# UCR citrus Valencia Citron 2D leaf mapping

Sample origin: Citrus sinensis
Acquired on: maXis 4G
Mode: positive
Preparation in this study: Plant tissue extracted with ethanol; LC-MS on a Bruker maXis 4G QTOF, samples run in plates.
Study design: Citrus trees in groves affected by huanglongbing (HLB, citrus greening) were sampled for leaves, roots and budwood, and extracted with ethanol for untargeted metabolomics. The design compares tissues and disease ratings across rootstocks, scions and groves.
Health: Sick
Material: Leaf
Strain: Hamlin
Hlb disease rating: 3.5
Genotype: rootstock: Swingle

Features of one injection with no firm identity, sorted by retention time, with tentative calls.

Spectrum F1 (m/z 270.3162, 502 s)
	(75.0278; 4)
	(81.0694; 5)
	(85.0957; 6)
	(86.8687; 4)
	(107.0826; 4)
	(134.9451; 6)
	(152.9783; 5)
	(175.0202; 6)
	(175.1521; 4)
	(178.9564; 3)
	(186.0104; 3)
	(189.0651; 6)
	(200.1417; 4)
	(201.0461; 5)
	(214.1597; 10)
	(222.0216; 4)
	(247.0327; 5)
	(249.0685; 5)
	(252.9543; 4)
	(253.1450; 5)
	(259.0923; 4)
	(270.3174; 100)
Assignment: Composition C18H40N+; not identified further. This scan alone may not settle the call.

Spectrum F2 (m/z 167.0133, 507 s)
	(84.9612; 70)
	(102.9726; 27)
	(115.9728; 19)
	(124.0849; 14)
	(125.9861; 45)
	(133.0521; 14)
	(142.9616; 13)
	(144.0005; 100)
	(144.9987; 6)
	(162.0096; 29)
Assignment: Reads as inorganic or metal-containing ion.

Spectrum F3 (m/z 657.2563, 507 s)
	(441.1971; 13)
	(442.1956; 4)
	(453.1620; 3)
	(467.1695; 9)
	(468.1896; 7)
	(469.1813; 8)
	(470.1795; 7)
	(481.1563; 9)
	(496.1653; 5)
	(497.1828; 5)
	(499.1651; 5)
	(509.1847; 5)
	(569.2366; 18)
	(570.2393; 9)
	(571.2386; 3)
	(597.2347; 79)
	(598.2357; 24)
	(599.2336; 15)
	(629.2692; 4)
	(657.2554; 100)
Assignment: Ion formula probably C35H37N4O9+. Another ion of the same compound would help confirm this.
Fragment ions: m/z 442.1956 C23H28N3O6+ | m/z 468.1896 C28H26N3O4+ loss of C7H11NO5 | m/z 470.1795 C25H28NO8+ loss of C10H9N3O | m/z 496.1653 C32H22N3O3+ loss of C3H15NO6 | m/z 569.2366 C32H33N4O6+ loss of C3H4O3 | m/z 597.2347 C33H33N4O7+ loss of C2H4O2 | m/z 599.2336 C34H35N2O8+ loss of CH2N2O | m/z 657.2554 precursor

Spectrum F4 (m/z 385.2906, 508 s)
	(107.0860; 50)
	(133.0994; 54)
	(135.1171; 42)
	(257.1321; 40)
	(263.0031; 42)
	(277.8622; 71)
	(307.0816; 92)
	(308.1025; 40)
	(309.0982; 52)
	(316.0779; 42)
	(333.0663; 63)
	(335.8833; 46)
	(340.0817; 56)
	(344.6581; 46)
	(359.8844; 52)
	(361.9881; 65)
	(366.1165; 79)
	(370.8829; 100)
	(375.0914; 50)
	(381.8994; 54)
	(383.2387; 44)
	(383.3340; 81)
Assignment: Low-mass fragments fit 135.1171 C10H15+, 107.0860 C8H11+.

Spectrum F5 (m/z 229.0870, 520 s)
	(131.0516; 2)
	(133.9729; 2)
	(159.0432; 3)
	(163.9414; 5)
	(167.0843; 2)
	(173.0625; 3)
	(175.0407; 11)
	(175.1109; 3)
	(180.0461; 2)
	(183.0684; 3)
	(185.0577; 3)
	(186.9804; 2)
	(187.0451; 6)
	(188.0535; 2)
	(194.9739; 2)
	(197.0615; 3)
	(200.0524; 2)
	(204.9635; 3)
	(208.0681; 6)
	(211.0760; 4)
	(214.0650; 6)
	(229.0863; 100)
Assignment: Ion formula probably C14H13O3+.

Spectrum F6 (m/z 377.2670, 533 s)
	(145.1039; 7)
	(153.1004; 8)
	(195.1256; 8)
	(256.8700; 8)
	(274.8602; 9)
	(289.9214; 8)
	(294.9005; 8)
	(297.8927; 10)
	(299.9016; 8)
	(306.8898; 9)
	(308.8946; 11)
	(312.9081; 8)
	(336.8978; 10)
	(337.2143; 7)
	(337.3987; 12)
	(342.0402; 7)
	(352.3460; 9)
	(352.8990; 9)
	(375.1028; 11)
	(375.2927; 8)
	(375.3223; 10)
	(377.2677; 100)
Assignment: Composition C21H38NaO4+; not identified further. Another ion of the same compound would help confirm this.

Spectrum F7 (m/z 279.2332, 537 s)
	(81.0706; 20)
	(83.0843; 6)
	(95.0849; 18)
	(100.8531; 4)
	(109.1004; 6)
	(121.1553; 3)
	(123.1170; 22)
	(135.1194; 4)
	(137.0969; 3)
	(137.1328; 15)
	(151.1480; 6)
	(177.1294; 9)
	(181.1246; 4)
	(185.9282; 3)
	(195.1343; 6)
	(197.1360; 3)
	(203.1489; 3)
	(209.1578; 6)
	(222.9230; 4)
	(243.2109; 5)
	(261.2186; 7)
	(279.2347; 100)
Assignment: Formula candidates: C18H31O2+, score 0.53. If C18H31O2+: fragment formulas: 261.2186 C18H29O+, 243.2109 C18H27+, 151.1480 C11H19+, 137.1328 C10H17+, 137.0969 C9H13O+, 123.1170 C9H15+, 109.1004 C8H13+, 95.0849 C7H11+, 83.0843 C6H11+, 81.0706 C6H9+. Precursor loses 2 H2O to 243.2109.

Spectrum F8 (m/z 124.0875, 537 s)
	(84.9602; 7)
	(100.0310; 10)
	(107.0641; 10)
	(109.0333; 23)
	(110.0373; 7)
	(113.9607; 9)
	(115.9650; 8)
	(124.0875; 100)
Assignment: C6H10N3+; most likely C6H9N3 as [M+H]+. No structure assigned.

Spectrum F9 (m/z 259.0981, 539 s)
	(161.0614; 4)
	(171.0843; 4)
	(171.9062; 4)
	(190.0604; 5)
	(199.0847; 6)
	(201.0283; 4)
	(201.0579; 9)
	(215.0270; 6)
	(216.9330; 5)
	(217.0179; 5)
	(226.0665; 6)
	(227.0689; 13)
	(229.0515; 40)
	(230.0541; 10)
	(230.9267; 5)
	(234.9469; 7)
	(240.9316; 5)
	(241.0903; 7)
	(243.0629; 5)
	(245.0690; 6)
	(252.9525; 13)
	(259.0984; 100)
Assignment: Ion formula probably C15H15O4+.

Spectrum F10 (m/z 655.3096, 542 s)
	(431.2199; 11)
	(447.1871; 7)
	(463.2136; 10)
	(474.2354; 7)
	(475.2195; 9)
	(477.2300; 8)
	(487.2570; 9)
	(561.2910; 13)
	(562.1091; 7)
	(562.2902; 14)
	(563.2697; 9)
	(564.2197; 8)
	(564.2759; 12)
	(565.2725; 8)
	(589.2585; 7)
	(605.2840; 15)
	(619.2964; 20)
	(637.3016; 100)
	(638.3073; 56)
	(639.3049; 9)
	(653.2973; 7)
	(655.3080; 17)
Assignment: Ion formula probably C37H43N4O7+.
Fragment ions: m/z 561.2910 C33H41N2O6+ loss of C4H2N2O | m/z 562.2902 C32H40N3O6+ loss of C5H3NO | m/z 564.2759 C36H38NO5+ loss of CH5N3O2 | m/z 565.2725 C35H37N2O5+ loss of C2H6N2O2 | m/z 619.2964 C37H39N4O5+ loss of 2 H2O | m/z 637.3016 C37H41N4O6+ loss of H2O | m/z 655.3080 precursor

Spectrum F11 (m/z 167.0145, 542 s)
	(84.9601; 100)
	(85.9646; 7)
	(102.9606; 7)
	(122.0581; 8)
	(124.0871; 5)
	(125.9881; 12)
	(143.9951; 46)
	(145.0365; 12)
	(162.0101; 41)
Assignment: Probably not a sample metabolite as such: manganese adduct ion, MnC6H10NO+.

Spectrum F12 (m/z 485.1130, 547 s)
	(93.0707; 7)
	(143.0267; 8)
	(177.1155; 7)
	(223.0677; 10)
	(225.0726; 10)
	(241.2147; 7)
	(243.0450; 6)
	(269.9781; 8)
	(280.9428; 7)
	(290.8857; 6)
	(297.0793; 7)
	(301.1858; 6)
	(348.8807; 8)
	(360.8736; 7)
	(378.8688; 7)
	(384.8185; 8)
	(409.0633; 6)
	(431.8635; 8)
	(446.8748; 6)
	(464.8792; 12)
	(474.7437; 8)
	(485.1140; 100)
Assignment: Ion formula probably C23H21F3N2NaO3S+. Another ion of the same compound would help confirm this.

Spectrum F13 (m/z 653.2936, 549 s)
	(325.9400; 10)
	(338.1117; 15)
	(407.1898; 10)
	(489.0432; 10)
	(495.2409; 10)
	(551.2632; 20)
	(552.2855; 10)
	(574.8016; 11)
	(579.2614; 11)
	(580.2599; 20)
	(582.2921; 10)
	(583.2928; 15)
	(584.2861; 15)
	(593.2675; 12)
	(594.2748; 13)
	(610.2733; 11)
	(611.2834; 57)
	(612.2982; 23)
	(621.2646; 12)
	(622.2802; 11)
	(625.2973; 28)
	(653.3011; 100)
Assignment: Precursor loses CO to 625.2973, CH4O to 621.2646, C2H2O to 611.2834.

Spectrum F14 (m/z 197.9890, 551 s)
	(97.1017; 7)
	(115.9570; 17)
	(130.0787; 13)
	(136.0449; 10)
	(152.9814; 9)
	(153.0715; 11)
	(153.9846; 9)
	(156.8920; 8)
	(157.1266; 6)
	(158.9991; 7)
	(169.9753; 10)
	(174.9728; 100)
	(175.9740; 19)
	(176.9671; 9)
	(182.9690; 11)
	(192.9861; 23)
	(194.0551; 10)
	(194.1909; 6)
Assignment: Reads as inorganic or metal-containing ion. This scan alone may not settle the call.

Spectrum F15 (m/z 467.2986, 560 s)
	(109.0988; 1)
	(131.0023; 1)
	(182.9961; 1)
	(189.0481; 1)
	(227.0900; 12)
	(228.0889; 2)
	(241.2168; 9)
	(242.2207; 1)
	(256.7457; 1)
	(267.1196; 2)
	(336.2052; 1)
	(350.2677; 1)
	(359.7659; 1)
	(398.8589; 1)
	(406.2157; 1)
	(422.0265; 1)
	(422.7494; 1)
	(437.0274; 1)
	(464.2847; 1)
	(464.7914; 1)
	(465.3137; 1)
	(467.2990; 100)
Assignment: Ion formula probably C24H44NaO7+. Another ion of the same compound would help confirm this.
Fragment ions: m/z 241.2168 C15H29O2+ | m/z 267.1196 C12H20NaO5+ | m/z 467.2990 precursor

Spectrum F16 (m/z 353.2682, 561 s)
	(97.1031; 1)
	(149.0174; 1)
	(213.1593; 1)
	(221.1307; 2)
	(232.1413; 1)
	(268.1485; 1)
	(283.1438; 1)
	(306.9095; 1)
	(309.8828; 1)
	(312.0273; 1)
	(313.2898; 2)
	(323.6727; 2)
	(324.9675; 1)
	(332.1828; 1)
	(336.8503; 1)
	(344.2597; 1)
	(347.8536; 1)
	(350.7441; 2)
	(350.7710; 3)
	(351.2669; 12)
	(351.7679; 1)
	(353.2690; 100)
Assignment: Composition C19H38NaO4+; not identified further. Another ion of the same compound would help confirm this.

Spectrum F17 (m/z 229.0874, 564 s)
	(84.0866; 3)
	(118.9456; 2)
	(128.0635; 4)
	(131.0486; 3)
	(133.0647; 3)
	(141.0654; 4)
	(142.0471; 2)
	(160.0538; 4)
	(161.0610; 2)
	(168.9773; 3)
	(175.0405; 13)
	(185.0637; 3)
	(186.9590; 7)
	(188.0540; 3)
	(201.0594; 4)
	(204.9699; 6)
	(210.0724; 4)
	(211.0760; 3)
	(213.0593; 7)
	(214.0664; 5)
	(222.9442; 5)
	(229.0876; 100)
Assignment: Composition C14H13O3+; not identified further. This scan alone may not settle the call.

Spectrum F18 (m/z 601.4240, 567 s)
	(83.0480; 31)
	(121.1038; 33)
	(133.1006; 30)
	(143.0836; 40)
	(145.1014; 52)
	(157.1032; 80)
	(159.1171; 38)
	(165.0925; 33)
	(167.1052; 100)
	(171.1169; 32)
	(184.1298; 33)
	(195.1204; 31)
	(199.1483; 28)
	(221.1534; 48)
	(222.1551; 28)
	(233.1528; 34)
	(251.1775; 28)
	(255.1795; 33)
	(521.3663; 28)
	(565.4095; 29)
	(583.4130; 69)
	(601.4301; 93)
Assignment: Ion formula probably C40H57O4+. Likely class: Prenol lipids.
Fragment ions: m/z 83.0480 C5H7O+ | m/z 133.1006 C10H13+ | m/z 145.1014 C11H13+ | m/z 159.1171 C12H15+ | m/z 167.1052 C10H15O2+ | m/z 171.1169 C13H15+ | m/z 199.1483 C15H19+ | m/z 221.1534 C14H21O2+ | m/z 233.1528 C15H21O2+ | m/z 251.1775 C19H23+ | m/z 521.3663 C34H49O4+ loss of C6H8 | m/z 583.4130 C40H55O3+ loss of H2O

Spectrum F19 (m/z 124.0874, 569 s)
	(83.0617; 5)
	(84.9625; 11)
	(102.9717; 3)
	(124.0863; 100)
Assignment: Composition C6H10N3+; not identified further.

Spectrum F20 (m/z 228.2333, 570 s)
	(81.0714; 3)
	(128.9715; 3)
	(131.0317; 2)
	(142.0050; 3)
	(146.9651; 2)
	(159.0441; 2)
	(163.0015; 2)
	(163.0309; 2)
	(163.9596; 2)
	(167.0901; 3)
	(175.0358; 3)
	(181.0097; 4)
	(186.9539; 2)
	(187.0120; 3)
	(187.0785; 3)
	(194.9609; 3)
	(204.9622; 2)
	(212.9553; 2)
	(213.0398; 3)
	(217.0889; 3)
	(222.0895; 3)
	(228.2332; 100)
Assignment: Ion formula probably C14H30NO+. This scan alone may not settle the call.

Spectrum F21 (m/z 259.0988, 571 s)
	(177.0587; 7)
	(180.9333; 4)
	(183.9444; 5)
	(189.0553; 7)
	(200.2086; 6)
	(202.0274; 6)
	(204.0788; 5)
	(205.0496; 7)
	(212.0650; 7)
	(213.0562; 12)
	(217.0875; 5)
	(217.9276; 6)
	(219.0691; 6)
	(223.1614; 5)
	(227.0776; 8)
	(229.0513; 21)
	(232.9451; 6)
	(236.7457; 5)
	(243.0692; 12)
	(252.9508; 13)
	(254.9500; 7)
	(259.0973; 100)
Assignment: Ion formula probably C15H15O4+.

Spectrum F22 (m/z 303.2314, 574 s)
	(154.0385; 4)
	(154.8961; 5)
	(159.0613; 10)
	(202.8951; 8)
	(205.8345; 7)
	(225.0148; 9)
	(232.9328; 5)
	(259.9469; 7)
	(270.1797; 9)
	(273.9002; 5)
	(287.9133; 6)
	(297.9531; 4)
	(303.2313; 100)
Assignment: Ion formula probably C18H32NaO2+. Another ion of the same compound would help confirm this.
